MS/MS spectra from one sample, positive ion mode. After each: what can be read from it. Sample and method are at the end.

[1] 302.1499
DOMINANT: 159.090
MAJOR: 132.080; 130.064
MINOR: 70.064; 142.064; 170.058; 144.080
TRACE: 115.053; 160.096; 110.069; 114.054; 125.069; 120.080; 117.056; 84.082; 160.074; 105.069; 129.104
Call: Likely trp-pro, NC(Cc1c[nH]c2ccccc12)C(=O)N1CCCC1C(=O)O or a close isomer (C16H19N3O3, [M+H]+). Retention time: 171 s.
Structure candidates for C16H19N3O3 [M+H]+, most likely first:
  0.82 trp-pro, NC(Cc1c[nH]c2ccccc12)C(=O)N1CCCC1C(=O)O
  0.18 none of these

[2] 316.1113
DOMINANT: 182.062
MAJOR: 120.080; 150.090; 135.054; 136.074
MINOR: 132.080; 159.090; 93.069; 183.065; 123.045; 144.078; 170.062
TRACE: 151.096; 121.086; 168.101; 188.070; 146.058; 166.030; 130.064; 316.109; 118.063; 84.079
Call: Likely 5-O-Desmethyl Omeprazole Sulfide, COc1c(C)cnc(CSc2nc3ccc(O)cc3[nH]2)c1C (C16H17N3O2S, [M+H]+). Retention time: 189 s.
Structure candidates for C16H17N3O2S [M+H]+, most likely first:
  0.72 5-O-Desmethyl Omeprazole Sulfide, COc1c(C)cnc(CSc2nc3ccc(O)cc3[nH]2)c1C
  0.28 none of these

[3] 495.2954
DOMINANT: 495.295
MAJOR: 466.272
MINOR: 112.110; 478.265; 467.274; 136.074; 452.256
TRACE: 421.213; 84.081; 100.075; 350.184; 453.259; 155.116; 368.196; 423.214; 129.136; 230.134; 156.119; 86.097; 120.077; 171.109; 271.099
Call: Losses from the precursor: NH3 to 478.265. Likely formula C28H38N4O4 ([M+H]+, ion C28H39N4O4+). This scan alone may not settle the call. Retention time: 168 s.
Structure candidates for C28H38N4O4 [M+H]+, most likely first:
  0.16 O=C1CC2NCCCNCCCCN(CCCN1)C(=O)CCc1ccc(O)c(c1)Oc1ccc2cc1 (in silico)
  0.84 none of these

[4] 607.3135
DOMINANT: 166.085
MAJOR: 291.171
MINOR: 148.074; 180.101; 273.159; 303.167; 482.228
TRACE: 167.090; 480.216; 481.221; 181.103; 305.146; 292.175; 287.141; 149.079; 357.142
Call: Peaks explained: 291.171 C21H23O+, 166.085 C9H12NO2+. Likely formula C33H42N4O7 ([M+H]+, ion C33H43N4O7+). Retention time: 285 s.

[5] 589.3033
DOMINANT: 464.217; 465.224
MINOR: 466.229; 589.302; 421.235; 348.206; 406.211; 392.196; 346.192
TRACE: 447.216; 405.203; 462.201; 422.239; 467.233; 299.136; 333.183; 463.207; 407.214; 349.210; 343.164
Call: Likely formula C33H40N4O6 ([M+H]+, ion C33H41N4O6+). Retention time: 278 s.
Structure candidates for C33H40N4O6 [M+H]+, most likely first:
  0.13 CC=C1C(=CC2=NC(=Cc3[nH]c(CC4NC(=O)C(CC)=C4C)c(C)c3CCC(=O)O)C(CCC(=O)O)=C2C)NC(=O)C1C (in silico)
  0.87 none of these

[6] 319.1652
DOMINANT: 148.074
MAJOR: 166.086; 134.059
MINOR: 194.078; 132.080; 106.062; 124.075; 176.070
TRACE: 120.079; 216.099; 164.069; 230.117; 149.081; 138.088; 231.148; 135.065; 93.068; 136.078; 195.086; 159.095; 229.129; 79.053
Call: Likely formula C17H22N2O4 ([M+H]+, ion C17H23N2O4+). Retention time: 230 s.

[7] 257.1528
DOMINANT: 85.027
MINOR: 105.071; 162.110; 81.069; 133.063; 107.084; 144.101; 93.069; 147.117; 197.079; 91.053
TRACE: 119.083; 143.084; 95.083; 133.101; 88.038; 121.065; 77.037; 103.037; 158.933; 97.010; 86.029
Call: By mass alone: 147.117 C11H15+, 133.101 C10H13+, 93.069 C7H9+, 85.027 C4H5O2+, 81.069 C6H9+. Retention time: 268 s.

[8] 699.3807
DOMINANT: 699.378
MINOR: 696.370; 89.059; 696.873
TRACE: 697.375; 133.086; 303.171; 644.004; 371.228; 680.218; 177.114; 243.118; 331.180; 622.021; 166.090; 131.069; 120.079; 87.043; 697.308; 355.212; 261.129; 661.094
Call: By mass alone: 89.059 C4H9O2+, 87.043 C4H7O2+. Often a marker: 89.059 (polyethylene glycol unit); isomers are possible. Retention time: 237 s.

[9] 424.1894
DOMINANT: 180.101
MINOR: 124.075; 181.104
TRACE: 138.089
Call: Formula candidates: C20H30N3O5S+, score 0.10. Retention time: 212 s.

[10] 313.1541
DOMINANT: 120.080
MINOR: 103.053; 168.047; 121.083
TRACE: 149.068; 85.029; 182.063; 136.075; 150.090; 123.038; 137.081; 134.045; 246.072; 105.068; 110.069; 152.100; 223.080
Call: Likely Phe-Phe, NC(Cc1ccccc1)C(=O)NC(Cc1ccccc1)C(=O)O or a close isomer (C18H20N2O3, [M+H]+). Retention time: 193 s.
Structure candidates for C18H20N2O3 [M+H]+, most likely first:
  0.84 Phe-Phe, NC(Cc1ccccc1)C(=O)NC(Cc1ccccc1)C(=O)O
  0.16 none of these

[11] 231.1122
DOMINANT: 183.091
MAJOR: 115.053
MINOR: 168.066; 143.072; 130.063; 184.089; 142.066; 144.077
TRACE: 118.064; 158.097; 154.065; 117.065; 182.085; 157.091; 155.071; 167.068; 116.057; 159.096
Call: Peaks explained: 183.091 C12H11N2+, 115.053 C9H7+. Likely formula C13H14N2O2 ([M+H]+, ion C13H15N2O2+). Retention time: 154 s.

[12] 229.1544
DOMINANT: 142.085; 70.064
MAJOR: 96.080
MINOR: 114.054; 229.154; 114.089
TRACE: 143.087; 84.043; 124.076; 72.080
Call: Assigned ions: 142.085 C7H12NO2+, 114.054 C5H8NO2+, 96.080 C6H10N+, 70.064 C4H8N+. [M]+ of C11H21N2O3; best candidate, uncertain: Tmap, CC(C(=O)N1CCCC1C(=O)[O-])[N+](C)(C)C. Retention time: 22 s.
Structure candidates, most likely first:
  0.64 Tmap, CC(C(=O)N1CCCC1C(=O)[O-])[N+](C)(C)C as [M]+
  0.03 C[N+](C)(C)CCC(=O)N1CCCC1C(=O)O as [M]+ (in silico)
  0.33 none of these

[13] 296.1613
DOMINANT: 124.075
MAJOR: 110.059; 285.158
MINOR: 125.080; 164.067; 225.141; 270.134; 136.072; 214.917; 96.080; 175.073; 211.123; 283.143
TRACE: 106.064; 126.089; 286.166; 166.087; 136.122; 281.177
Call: By mass alone: 106.064 C7H8N+, 96.080 C6H10N+. Retention time: 247 s.

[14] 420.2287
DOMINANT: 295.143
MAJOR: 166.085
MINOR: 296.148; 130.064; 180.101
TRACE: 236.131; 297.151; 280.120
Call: Tentative composition C25H30N3O3+. Retention time: 302 s.

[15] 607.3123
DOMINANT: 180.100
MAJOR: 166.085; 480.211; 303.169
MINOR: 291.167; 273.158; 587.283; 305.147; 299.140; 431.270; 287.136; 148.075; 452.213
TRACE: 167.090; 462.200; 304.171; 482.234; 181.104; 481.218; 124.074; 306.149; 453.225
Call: Likely formula C33H42N4O7 ([M+H]+, ion C33H43N4O7+). This scan alone may not settle the call. Retention time: 284 s.

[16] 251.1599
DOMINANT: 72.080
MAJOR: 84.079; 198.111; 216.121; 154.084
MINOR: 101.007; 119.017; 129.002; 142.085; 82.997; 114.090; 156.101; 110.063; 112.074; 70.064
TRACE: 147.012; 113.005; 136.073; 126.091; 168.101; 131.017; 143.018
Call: Losses from the precursor: H2O + NH3 to 216.121. Tentative composition C10H23N2O5+. Retention time: 13 s.
Structure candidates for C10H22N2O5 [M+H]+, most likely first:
  0.08 NCCCCNCC(=O)C(O)C(O)C(O)CO (in silico)
  0.03 NCCCCNCC1(O)OCC(O)C(O)C1O (in silico)
  0.89 none of these

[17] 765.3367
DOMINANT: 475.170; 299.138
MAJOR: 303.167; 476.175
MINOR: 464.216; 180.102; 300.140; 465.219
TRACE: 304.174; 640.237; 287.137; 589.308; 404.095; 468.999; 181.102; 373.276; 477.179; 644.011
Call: Fragment formulas: 303.167 C17H23N2O3+, 180.102 C10H14NO2+. Likely formula C39H48N4O12 ([M+H]+, ion C39H49N4O12+). Retention time: 308 s.

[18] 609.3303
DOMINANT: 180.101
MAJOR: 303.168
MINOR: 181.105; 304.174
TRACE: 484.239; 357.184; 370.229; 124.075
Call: Fragment formulas: 484.239 C26H34N3O6+, 370.229 C18H32N3O5+, 357.184 C25H25O2+, 303.168 C17H23N2O3+, 180.101 C10H14NO2+, 124.075 C7H10NO+. Likely formula C33H44N4O7 ([M+H]+, ion C33H45N4O7+). Likely class: Tetrapyrroles and derivatives. Retention time: 268 s.
Structure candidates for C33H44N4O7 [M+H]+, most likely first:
  0.30 CCC1=C(C)C(Cc2[nH]c(Cc3[nH]c(CC4NC(=O)C(C)=C4CCO)c(C)c3CCC(=O)O)c(CCC(=O)O)c2C)NC1=O
  0.04 CC=C1C(=O)NC(Cc2[nH]c(Cc3[nH]c(=CC4NC(=O)C(C)C4CC)c(=CO)c3CCC(=O)O)c(CCC(=O)O)c2C)C1C
  0.04 CCC1C(=O)NC(Cc2[nH]c(Cc3[nH]c(C=C4NC(=O)C(C)C4CC)c(C)c3CCC(=O)O)c(CCC(=O)O)c2C)C1=CO
  0.62 none of these

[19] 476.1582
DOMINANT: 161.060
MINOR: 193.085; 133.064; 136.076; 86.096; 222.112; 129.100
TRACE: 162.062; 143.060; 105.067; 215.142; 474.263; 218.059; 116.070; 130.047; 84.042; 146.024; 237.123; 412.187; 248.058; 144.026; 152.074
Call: By mass alone: 136.076 C8H10NO+, 116.070 C5H10NO2+, 86.096 C5H12N+. Retention time: 164 s.

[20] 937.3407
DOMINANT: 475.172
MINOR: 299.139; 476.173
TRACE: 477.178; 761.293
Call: [M+H]+ of C45H52N4O18; a weak lead is Bilirubin diglucuronide, C=CC1=C(C)C(=Cc2[nH]c(Cc3[nH]c(C=C4NC(=O)C(C)=C4C=C)c(C)c3CCC(=O)OC3OC(C(=O)O)C(O)C(O)C3O)c(CCC(=O)OC3OC(C(=O)O)C(O)C(O)C3O)c2C)NC1=O or something close to it. Retention time: 287 s.
Structure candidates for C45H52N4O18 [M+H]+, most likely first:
  0.30 Bilirubin diglucuronide, C=CC1=C(C)C(=Cc2[nH]c(Cc3[nH]c(C=C4NC(=O)C(C)=C4C=C)c(C)c3CCC(=O)OC3OC(C(=O)O)C(O)C(O)C3O)c(CCC(=O)OC3OC(C(=O)O)C(O)C(O)C3O)c2C)NC1=O
  0.04 C=CC1=C(C)C(OC(=O)C2OC(O)C(O)C(O)C2O)=NC1=Cc1[nH]c(Cc2[nH]c(C=C3N=C(OC(=O)C4OC(O)C(O)C(O)C4O)C(C=C)=C3C)c(C)c2CCC(=O)O)c(CCC(=O)O)c1C
  0.66 none of these

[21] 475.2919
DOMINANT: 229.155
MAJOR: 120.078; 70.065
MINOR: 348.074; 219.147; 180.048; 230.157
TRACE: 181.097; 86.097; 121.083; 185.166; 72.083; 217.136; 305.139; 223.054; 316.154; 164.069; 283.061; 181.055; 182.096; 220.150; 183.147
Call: Tentative composition C25H39N4O5+. Retention time: 221 s.
Structure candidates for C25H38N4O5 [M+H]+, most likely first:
  0.07 CCC(C)C(NC(=O)C1CCCN1C(=O)C(N)Cc1ccccc1)C(=O)NC(C(=O)O)C(C)C
  0.05 CCC(C)C(NC(=O)C1CCCN1C(=O)C(Cc1ccccc1)NC(=O)C(N)C(C)C)C(=O)O (in silico)
  0.04 CCC(C)C(NC(=O)C1CCCN1C(=O)C(NC(=O)C(N)Cc1ccccc1)C(C)C)C(=O)O (in silico)
  0.03 CC(C)CC(NC(=O)C1CCCN1C(=O)C(NC(=O)C(N)Cc1ccccc1)C(C)C)C(=O)O (in silico)
  0.81 none of these

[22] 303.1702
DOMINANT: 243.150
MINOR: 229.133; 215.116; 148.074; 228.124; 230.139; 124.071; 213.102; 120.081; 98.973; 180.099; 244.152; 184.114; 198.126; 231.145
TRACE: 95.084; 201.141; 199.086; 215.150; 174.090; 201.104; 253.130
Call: Peaks explained: 229.133 C14H17N2O+, 215.116 C13H15N2O+, 148.074 C9H10NO+. The ion is C17H23N2O3+. Retention time: 287 s.

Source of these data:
Organism: Homo sapiens
Instrument: maXis
Study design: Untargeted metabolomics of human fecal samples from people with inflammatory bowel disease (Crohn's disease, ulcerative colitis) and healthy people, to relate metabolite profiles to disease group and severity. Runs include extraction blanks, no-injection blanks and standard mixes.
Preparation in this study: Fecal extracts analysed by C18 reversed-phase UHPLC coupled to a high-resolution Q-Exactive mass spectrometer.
Clinical group: Crohn's disease
Material: feces
Title: IBD Severity Part 2 Human Samples
